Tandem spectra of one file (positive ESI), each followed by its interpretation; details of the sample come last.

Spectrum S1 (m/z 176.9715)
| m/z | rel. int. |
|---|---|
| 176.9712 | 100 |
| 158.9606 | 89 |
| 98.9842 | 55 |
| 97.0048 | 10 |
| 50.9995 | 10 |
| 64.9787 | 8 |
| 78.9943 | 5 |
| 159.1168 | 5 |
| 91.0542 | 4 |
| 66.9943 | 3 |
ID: [M+H]+ of CH6O6P2; best candidate, uncertain: Medronic acid, O=P(O)(O)CP(=O)(O)O. Class: Organic phosphonic acids and derivatives. RT = 14.0 min.
Peak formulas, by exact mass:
  97.0048 CH6O3P+ (loss of HPO3)
  158.9606 CH5O5P2+ (loss of H2O)
  176.9712 CH7O6P2+ (precursor)
Ranked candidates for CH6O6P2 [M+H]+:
  64% Medronic acid, O=P(O)(O)CP(=O)(O)O
  36% something else

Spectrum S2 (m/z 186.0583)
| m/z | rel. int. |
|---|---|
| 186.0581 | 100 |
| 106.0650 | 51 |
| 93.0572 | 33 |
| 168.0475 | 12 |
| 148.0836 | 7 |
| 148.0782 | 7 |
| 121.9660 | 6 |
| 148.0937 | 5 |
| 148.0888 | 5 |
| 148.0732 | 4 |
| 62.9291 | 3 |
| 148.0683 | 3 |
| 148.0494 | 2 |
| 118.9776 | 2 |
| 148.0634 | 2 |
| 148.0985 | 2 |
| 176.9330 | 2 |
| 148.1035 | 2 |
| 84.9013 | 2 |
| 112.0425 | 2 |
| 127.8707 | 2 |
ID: Ion formula probably C8H12NO2S+. This spectrum alone may not be enough to confirm it. RT = 13.9 min.
Peak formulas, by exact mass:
  93.0572 C6H7N+•
  106.0650 C7H8N+ (loss of CH4O2S)
  168.0475 C8H10NOS+ (loss of H2O)
  186.0581 C8H12NO2S+ (precursor)

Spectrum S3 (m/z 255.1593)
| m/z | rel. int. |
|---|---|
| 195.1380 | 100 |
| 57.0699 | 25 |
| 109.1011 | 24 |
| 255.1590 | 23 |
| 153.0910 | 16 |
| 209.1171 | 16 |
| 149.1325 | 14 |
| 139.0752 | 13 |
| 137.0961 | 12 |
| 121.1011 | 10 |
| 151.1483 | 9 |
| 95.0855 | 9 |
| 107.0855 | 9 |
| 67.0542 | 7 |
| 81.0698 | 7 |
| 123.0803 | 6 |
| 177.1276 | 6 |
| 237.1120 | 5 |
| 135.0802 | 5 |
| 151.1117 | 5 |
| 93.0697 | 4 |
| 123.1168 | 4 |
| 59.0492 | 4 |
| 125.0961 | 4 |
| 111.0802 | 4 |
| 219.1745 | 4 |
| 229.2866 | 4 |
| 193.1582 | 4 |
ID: Ion C14H23O4+, likely [M+H]+ of C14H22O4; structure open. RT = 14.0 min.
Peak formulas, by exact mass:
  57.0699 C4H9+ (loss of C10H14O4)
  59.0492 C3H7O+ (loss of C11H16O3)
  67.0542 C5H7+ (loss of C9H16O4)
  81.0698 C6H9+ (loss of C8H14O4)
  93.0697 C7H9+ (loss of C7H14O4)
  95.0855 C7H11+ (loss of C7H12O4)
  107.0855 C8H11+ (loss of C6H12O4)
  109.1011 C8H13+ (loss of C6H10O4)
  121.1011 C9H13+ (loss of C5H10O4)
  123.0803 C8H11O+ (loss of C6H12O3)
  123.1168 C9H15+ (loss of C5H8O4)
  125.0961 C8H13O+ (loss of C6H10O3)
  135.0802 C9H11O+ (loss of C5H12O3)
  137.0961 C9H13O+ (loss of C5H10O3)
  139.0752 C8H11O2+ (loss of C6H12O2)
  149.1325 C11H17+ (loss of C3H6O4)
  151.1117 C10H15O+ (loss of C4H8O3)
  151.1483 C11H19+ (loss of C3H4O4)
  153.0910 C9H13O2+ (loss of C5H10O2)
  177.1276 C12H17O+ (loss of C2H6O3)
  195.1380 C12H19O2+ (loss of C2H4O2)
  209.1171 C12H17O3+ (loss of C2H6O)
  255.1590 C14H23O4+ (precursor)

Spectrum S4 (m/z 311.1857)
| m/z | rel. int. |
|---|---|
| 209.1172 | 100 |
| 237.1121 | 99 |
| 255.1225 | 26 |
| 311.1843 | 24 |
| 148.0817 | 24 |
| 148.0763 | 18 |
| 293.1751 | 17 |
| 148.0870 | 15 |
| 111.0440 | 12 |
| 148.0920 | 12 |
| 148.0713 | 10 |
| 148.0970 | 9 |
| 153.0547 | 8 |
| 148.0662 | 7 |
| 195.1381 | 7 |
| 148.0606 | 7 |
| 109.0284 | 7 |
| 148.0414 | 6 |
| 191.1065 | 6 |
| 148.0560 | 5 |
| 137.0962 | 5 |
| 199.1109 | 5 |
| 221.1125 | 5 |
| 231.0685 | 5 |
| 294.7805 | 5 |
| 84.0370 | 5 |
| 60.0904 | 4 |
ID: Ion C17H27O5+, likely [M+H]+ of C17H26O5; structure open. RT = 14.2 min.
Peak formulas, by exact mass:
  109.0284 C6H5O2+
  111.0440 C6H7O2+
  137.0962 C9H13O+ (loss of C8H14O4)
  153.0547 C8H9O3+ (loss of C9H18O2)
  191.1065 C12H15O2+ (loss of C5H12O3)
  195.1381 C12H19O2+ (loss of C5H8O3)
  199.1109 C14H15O+ (loss of C3H12O4)
  209.1172 C12H17O3+ (loss of C5H10O2)
  237.1121 C13H17O4+ (loss of C4H10O)
  255.1225 C13H19O5+ (loss of C4H8)
  293.1751 C17H25O4+ (loss of H2O)
  311.1843 C17H27O5+ (precursor)

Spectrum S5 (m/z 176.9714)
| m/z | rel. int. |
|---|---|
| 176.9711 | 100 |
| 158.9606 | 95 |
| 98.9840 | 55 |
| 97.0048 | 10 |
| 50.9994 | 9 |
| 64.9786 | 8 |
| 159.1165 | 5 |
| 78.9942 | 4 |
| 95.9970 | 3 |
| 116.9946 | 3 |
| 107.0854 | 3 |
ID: [M+H]+ of CH6O6P2; best candidate, uncertain: Medronic acid, O=P(O)(O)CP(=O)(O)O. Class: Organic phosphonic acids and derivatives. RT = 14.0 min.
Peak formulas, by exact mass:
  97.0048 CH6O3P+ (loss of HPO3)
  158.9606 CH5O5P2+ (loss of H2O)
  176.9711 CH7O6P2+ (precursor)
Ranked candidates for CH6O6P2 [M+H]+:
  64% Medronic acid, O=P(O)(O)CP(=O)(O)O
  36% something else

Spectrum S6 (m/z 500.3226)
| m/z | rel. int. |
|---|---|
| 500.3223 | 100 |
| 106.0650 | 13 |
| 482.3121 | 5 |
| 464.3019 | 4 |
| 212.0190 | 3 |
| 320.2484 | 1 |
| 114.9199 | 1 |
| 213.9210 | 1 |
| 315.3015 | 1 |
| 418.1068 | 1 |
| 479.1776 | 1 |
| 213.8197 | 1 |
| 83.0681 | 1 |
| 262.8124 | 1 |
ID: Neutral losses: H2O to 482.3121. Formula candidates: C26H46NO8+ (38% of fragment height). If right, neutral C26H45NO8, [M+H]+. Under C26H46NO8+: fragments: 482.3121 C26H44NO7+, 212.0190 C8H6NO6+, 106.0650 C7H8N+. RT = 14.2 min

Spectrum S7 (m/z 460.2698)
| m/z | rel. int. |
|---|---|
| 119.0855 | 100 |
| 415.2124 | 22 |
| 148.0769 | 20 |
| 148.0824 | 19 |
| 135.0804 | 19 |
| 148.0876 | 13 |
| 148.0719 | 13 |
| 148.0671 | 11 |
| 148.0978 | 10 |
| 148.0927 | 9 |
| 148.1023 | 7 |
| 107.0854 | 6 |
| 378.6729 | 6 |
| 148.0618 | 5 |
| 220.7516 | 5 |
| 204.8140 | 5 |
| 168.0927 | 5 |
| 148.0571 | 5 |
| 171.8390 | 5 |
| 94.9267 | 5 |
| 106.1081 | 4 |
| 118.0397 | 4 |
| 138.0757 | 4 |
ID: Neutral losses: C2H7N to 415.2124. By mass alone: 135.0804 C9H11O+, 119.0855 C9H11+, 107.0854 C8H11+. RT = 14.2 min

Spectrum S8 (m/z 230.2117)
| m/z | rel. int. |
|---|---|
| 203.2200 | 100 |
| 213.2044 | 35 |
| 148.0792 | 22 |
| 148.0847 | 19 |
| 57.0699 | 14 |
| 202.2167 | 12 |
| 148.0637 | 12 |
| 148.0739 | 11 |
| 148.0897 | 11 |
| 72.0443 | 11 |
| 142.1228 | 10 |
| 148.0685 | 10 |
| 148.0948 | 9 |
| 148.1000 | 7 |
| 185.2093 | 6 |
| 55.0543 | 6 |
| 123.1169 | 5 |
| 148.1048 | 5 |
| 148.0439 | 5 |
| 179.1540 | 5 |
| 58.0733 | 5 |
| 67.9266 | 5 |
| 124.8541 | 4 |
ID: Ion formula probably C13H28NO2+. Some main peaks are unassigned, so the spectrum may be mixed. RT = 14.2 min

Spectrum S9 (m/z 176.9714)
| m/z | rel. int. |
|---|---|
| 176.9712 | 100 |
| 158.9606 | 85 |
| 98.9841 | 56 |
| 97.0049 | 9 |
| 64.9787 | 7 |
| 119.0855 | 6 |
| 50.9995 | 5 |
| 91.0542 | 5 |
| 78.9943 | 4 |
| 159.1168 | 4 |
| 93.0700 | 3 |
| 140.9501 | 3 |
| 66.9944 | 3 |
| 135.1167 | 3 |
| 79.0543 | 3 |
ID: [M+H]+ of CH6O6P2; best candidate, uncertain: Medronic acid, O=P(O)(O)CP(=O)(O)O. Class: Organic phosphonic acids and derivatives. RT = 14.2 min.
Peak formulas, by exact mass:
  97.0049 CH6O3P+ (loss of HPO3)
  158.9606 CH5O5P2+ (loss of H2O)
  176.9712 CH7O6P2+ (precursor)
Ranked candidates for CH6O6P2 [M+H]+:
  64% Medronic acid, O=P(O)(O)CP(=O)(O)O
  36% something else

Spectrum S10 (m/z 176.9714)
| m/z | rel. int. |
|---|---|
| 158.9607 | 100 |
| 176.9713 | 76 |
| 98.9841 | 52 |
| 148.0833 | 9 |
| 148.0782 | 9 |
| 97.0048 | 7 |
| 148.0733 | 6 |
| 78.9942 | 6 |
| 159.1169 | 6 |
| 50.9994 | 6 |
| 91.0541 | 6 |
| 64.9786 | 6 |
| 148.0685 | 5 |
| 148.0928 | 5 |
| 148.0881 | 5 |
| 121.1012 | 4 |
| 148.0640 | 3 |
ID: [M+H]+ of CH6O6P2; best candidate, uncertain: Medronic acid, O=P(O)(O)CP(=O)(O)O. This spectrum alone may not be enough to confirm it. RT = 14.2 min.
Peak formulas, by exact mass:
  97.0048 CH6O3P+ (loss of HPO3)
  158.9607 CH5O5P2+ (loss of H2O)
  176.9713 CH7O6P2+ (precursor)
Ranked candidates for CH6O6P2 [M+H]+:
  55% Medronic acid, O=P(O)(O)CP(=O)(O)O
  45% something else

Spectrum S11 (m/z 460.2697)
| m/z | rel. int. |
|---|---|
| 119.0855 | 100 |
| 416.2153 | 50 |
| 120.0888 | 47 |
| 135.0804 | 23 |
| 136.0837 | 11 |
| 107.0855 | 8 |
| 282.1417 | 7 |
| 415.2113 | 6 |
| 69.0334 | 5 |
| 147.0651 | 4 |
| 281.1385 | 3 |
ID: By mass alone: 135.0804 C9H11O+, 119.0855 C9H11+, 107.0855 C8H11+, 69.0334 C4H5O+. RT = 14.0 min

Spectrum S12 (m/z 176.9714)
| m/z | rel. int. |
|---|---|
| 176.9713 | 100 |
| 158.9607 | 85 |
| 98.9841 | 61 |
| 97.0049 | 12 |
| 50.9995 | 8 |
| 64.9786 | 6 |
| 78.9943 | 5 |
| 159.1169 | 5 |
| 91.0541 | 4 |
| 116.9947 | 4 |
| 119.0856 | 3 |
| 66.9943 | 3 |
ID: [M+H]+ of CH6O6P2; best candidate, uncertain: Medronic acid, O=P(O)(O)CP(=O)(O)O. Class: Organic phosphonic acids and derivatives. RT = 14.1 min.
Peak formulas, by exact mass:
  97.0049 CH6O3P+ (loss of HPO3)
  158.9607 CH5O5P2+ (loss of H2O)
  176.9713 CH7O6P2+ (precursor)
Ranked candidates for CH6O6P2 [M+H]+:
  64% Medronic acid, O=P(O)(O)CP(=O)(O)O
  36% something else

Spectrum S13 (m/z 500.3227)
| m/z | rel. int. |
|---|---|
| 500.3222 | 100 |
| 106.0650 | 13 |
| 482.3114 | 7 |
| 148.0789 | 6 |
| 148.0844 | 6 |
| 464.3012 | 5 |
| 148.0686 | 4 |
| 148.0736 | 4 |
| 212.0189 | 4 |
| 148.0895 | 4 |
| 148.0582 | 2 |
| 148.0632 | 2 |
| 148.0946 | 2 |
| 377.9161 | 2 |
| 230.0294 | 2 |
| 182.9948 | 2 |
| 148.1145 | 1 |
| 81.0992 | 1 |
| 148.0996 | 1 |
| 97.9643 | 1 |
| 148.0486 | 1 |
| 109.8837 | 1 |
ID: Neutral losses: H2O to 482.3114, 2 H2O to 464.3012. By mass alone: 106.0650 C7H8N+. RT = 14.1 min

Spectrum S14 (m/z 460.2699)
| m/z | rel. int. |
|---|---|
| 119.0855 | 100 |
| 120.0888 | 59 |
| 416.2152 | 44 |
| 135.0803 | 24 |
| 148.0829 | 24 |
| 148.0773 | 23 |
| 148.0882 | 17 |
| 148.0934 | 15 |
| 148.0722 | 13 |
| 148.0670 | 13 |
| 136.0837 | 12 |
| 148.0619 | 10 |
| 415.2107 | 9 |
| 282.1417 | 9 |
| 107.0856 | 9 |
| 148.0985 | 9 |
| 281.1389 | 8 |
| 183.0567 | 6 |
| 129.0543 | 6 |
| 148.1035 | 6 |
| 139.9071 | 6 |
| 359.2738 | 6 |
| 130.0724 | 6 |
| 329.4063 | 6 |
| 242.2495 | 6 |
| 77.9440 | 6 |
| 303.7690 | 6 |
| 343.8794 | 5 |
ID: By mass alone: 135.0803 C9H11O+, 129.0543 C6H9O3+, 119.0855 C9H11+, 107.0856 C8H11+. RT = 14.1 min

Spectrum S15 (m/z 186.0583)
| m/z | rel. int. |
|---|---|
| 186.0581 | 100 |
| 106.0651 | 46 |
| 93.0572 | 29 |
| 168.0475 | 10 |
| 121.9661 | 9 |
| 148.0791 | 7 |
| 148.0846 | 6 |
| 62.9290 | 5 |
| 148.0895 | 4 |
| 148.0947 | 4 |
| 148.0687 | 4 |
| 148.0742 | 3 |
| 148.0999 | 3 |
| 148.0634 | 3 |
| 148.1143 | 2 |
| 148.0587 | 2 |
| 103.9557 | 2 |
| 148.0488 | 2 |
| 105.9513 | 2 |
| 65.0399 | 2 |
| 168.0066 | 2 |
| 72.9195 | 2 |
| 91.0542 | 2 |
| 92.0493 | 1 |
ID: Ion formula probably C8H12NO2S+. This spectrum alone may not be enough to confirm it. RT = 14.3 min.
Peak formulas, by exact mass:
  93.0572 C6H7N+•
  106.0651 C7H8N+ (loss of CH4O2S)
  168.0475 C8H10NOS+ (loss of H2O)
  186.0581 C8H12NO2S+ (precursor)

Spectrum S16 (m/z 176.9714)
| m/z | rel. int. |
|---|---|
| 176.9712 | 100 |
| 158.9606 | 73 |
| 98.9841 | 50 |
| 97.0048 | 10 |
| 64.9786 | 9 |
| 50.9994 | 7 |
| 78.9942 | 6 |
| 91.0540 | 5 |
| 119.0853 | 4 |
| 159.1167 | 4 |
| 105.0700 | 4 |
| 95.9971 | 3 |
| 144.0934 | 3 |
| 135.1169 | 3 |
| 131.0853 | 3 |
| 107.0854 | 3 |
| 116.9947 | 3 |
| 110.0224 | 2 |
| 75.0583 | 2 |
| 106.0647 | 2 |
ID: [M+H]+ of CH6O6P2; best candidate, uncertain: Medronic acid, O=P(O)(O)CP(=O)(O)O. Class: Organic phosphonic acids and derivatives. RT = 14.3 min.
Peak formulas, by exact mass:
  97.0048 CH6O3P+ (loss of HPO3)
  158.9606 CH5O5P2+ (loss of H2O)
  176.9712 CH7O6P2+ (precursor)
Ranked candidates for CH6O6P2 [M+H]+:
  63% Medronic acid, O=P(O)(O)CP(=O)(O)O
  37% something else

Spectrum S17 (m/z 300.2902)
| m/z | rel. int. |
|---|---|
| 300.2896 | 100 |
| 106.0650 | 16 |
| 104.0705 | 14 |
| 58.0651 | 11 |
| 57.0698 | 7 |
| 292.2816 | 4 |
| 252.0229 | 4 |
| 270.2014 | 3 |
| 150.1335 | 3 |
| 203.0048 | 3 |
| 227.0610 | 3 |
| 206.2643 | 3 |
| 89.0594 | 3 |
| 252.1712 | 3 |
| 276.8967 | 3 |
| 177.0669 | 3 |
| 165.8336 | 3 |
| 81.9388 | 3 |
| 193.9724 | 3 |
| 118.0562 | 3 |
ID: Ion formula probably C18H38NO2+. RT = 14.3 min

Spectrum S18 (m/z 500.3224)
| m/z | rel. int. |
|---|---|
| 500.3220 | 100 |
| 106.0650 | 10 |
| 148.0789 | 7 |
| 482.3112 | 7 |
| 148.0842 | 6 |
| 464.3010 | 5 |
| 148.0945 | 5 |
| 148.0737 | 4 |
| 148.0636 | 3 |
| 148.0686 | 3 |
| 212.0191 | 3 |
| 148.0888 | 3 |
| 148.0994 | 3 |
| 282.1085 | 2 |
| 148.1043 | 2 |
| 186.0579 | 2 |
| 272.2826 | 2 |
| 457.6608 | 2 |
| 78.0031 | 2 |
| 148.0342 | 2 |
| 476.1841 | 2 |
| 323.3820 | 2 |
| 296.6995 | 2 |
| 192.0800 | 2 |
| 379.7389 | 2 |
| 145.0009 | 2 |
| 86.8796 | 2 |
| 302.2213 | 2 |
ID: Neutral losses: H2O to 482.3112, 2 H2O to 464.3010. By mass alone: 106.0650 C7H8N+. RT = 14.0 min

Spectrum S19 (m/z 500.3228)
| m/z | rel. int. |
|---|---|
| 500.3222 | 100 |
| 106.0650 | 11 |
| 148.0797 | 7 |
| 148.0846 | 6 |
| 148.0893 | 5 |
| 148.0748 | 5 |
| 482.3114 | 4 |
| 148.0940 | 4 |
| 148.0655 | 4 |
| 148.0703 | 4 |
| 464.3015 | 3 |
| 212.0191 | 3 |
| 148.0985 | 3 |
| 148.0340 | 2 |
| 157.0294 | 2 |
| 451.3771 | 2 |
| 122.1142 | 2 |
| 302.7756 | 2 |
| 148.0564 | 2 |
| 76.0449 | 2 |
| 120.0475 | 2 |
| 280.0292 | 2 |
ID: Neutral losses: H2O to 482.3114, 2 H2O to 464.3015. By mass alone: 106.0650 C7H8N+. RT = 14.0 min

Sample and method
Organism: Escherichia coli
Mass spectrometer: Orbitrap Fusion Lumos
Preparation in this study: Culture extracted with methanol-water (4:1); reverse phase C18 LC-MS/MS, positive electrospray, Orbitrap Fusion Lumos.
Extract: methanol-water (4:1)
Bile acid set: conjugated (TG)
Treatment: untreated
Material: bacterial culture
Genotype: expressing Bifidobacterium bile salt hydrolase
Strain: BL21(DE3)
Method: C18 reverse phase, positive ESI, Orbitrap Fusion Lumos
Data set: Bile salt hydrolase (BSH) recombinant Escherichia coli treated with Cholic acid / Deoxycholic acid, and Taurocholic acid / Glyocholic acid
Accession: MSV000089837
